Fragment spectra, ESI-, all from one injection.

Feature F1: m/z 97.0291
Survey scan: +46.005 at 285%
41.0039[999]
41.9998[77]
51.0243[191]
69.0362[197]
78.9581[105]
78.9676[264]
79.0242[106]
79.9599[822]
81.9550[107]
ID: Ion formula probably C5H5O2-. Observed at 1.1 min. Collision energy 30.

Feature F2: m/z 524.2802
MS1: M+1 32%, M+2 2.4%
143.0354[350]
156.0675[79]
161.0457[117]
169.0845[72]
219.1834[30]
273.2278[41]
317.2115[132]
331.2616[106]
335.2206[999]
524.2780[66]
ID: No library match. Ranked ion formulas (unconfirmed): C26H42N3O6S- (95% of fragment height). Observed at 1.1 min. Collision energy 30.

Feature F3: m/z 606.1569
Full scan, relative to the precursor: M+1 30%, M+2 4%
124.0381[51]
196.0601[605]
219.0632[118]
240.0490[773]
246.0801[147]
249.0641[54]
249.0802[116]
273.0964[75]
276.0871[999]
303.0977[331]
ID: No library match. Ranked ion formulas (unconfirmed): C24H33NO15P- (100% of fragment height). Observed at 1.1 min. Collision energy 30.

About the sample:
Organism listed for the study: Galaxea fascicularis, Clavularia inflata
Instrument: ABI Sciex 6600 TripleTOF
Treatment: control (27 °C)
Material: whole coral holobiont
Method: HILIC, negative mode
Time: 72 h
Sample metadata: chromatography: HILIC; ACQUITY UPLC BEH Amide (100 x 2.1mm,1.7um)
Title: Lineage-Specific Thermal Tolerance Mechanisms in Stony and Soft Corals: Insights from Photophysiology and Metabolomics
